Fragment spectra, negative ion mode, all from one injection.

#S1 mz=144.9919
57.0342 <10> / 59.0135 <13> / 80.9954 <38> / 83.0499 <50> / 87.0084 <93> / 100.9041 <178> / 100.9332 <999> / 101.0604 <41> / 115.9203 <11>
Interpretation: No formula scored well. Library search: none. The spectrum may be mixed. Observed at 1044 s. Collision energy 20.

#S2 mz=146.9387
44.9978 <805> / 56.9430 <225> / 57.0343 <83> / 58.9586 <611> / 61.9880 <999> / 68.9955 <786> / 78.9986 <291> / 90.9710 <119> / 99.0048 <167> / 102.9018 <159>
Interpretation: No formula scored well. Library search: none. The spectrum may be mixed. Observed at 670 s. Collision energy 35.

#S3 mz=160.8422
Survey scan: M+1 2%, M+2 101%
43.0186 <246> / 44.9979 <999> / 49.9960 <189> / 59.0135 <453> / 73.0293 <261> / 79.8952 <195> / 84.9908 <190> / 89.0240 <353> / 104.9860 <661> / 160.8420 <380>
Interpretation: No formula scored well. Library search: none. Observed at 238 s. Collision energy 35.

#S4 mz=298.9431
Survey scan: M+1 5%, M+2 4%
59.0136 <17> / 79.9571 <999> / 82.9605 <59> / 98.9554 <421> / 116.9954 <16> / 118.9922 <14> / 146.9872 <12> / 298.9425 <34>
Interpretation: Reads as inorganic or metal-containing ion. Estimated probability 0.80. Observed at 943 s. Collision energy 45.

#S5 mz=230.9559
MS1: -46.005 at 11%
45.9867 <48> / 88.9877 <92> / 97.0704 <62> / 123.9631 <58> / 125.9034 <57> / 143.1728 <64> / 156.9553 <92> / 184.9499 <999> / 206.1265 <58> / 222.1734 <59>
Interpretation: Reads as inorganic or metal-containing ion. Estimated probability 0.65. Observed at 516 s. Collision energy 20.

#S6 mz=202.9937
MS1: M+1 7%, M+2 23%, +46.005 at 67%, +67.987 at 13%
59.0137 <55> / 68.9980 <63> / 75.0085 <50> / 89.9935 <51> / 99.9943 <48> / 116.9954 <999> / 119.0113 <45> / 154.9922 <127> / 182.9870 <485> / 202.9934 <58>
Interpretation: Precursor loses HF to 182.9870. No formula scored well. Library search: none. Observed at 737 s. Collision energy 20.

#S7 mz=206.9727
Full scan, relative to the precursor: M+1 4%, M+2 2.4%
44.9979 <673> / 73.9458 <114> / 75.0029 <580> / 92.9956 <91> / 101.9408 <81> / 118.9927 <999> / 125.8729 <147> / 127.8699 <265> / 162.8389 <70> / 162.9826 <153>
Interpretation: Reads as inorganic or metal-containing ion. A better scan would help confirm this. Estimated probability 0.78. Observed at 494 s. Collision energy 35.

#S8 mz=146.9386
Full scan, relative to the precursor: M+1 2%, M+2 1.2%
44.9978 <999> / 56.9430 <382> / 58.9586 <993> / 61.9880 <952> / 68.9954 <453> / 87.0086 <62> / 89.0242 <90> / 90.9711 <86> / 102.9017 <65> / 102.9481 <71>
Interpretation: No formula scored well. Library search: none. Observed at 598 s. Collision energy 35.

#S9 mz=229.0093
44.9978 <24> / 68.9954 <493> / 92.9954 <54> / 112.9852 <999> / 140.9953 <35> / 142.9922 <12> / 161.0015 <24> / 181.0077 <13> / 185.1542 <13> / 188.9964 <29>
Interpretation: C8H3F6O-; most likely C8H4F6O as [M-H]-. No structure assigned. Some main peaks are unassigned, so the spectrum may be mixed. The spectrum may be mixed. Observed at 764 s. Collision energy 35.

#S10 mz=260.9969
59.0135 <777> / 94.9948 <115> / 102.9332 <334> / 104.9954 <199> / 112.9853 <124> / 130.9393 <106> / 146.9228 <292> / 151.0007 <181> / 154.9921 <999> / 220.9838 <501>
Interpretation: No formula scored well. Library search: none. The spectrum may be mixed. Observed at 728 s. Collision energy 20.

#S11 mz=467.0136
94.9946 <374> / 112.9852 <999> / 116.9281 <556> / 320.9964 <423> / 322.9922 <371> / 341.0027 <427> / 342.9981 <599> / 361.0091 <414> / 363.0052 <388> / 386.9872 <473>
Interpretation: No formula scored well. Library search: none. The spectrum may be mixed. Observed at 817 s. Collision energy 20.

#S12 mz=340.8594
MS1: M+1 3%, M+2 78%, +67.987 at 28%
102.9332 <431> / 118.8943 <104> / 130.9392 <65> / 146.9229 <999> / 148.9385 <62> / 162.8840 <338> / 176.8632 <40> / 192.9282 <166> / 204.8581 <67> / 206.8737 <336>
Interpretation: Reads as inorganic or metal-containing ion. Estimated probability 0.80. Observed at 1015 s. Collision energy 20.

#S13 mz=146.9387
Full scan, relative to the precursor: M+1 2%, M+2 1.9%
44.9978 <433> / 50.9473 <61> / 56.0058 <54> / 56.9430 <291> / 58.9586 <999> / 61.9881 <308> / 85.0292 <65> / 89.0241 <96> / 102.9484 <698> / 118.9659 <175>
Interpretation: Precursor loses CO2 to 102.9484. No formula scored well. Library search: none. Observed at 356 s. Collision energy 20.

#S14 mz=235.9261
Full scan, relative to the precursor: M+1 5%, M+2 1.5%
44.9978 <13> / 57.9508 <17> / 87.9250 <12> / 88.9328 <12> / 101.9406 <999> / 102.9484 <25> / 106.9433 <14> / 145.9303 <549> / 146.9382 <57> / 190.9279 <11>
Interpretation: Reads as inorganic or metal-containing ion. Estimated probability 0.80. Observed at 544 s. Collision energy 20.

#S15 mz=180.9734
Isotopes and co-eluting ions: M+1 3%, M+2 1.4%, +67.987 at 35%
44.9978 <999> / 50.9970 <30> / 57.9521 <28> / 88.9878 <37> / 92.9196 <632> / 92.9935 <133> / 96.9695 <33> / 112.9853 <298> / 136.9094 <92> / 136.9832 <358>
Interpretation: Reads as inorganic or metal-containing ion. Estimated probability 0.80. Observed at 305 s. Collision energy 20.

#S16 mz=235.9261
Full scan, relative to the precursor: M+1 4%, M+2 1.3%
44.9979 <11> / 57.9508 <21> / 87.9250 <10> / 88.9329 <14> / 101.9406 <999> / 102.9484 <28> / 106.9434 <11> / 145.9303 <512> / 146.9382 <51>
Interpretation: Reads as inorganic or metal-containing ion. Estimated probability 0.80. Observed at 248 s. Collision energy 20.

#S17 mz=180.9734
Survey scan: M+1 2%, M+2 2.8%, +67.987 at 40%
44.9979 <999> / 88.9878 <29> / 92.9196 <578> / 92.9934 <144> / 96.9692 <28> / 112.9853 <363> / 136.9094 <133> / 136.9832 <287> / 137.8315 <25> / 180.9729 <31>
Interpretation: Reads as inorganic or metal-containing ion. Estimated probability 0.80. Observed at 336 s. Collision energy 20.

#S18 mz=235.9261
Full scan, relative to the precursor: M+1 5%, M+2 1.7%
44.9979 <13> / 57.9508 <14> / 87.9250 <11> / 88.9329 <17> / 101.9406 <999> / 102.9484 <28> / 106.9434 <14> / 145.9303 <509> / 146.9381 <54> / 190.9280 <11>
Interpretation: Reads as inorganic or metal-containing ion. Estimated probability 0.80. Observed at 689 s. Collision energy 20.

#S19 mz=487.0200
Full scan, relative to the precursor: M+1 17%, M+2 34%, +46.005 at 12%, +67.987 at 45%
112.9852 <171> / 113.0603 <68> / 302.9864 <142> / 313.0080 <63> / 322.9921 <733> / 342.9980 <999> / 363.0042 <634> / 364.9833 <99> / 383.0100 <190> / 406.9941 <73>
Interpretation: No formula scored well. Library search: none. Observed at 964 s. Collision energy 20.

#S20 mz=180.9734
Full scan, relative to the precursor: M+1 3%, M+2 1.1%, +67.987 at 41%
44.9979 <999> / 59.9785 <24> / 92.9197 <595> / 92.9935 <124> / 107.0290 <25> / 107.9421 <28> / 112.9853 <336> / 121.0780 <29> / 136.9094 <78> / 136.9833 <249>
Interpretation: Reads as inorganic or metal-containing ion. Estimated probability 0.80. Observed at 383 s. Collision energy 20.

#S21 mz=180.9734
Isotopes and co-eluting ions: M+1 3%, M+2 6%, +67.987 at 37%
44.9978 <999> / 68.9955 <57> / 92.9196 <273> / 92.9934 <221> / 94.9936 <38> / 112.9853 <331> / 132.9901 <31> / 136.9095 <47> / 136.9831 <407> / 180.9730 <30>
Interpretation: Reads as inorganic or metal-containing ion. Estimated probability 0.80. Observed at 681 s. Collision energy 20.

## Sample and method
Species: Homo sapiens
Mass spectrometer: Thermo Orbitrap Fusion Lumos Tribrid
Preparation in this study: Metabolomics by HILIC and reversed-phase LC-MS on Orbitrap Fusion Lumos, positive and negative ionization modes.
Method: reversed-phase negative mode
Material: CAR-T cells
Health: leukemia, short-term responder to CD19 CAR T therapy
Treatment: untreated control
Data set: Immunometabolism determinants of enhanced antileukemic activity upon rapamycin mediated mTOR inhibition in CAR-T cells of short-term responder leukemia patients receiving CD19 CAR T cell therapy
